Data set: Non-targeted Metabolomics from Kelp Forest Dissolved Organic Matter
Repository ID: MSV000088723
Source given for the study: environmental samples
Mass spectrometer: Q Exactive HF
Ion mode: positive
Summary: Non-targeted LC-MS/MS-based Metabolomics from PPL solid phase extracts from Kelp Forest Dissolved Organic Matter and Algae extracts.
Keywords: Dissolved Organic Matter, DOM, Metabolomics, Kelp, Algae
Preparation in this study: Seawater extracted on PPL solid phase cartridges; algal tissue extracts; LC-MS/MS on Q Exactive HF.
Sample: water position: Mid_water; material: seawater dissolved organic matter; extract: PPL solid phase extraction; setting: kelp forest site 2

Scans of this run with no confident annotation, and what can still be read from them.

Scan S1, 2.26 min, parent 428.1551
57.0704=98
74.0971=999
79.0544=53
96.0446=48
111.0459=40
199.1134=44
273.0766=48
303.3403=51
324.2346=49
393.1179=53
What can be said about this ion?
Fragments with one fitting formula: 79.0544 C6H7+, 74.0971 C4H12N+, 57.0704 C4H9+. No confident formula. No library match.

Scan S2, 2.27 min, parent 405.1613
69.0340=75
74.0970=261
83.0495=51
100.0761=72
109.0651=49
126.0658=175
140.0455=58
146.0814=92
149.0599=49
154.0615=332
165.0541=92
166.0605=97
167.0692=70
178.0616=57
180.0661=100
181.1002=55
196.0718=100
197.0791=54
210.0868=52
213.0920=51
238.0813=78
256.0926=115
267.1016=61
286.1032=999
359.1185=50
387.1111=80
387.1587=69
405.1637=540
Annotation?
Fragments with one fitting formula: 154.0615 C6H8N3O2+, 146.0814 C6H12NO3+, 140.0455 C5H6N3O2+, 100.0761 C5H10NO+, 83.0495 C5H7O+, 74.0970 C4H12N+, 69.0340 C4H5O+. No confident formula. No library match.

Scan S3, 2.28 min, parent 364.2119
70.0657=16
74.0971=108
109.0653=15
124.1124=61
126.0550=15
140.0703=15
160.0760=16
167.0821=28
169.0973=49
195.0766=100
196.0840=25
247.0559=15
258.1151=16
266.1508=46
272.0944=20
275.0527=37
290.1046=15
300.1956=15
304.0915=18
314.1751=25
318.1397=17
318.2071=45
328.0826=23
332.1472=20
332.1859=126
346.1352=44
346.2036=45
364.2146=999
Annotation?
Likely formula C20H29NO5 ([M+H]+, ion C20H30NO5+).
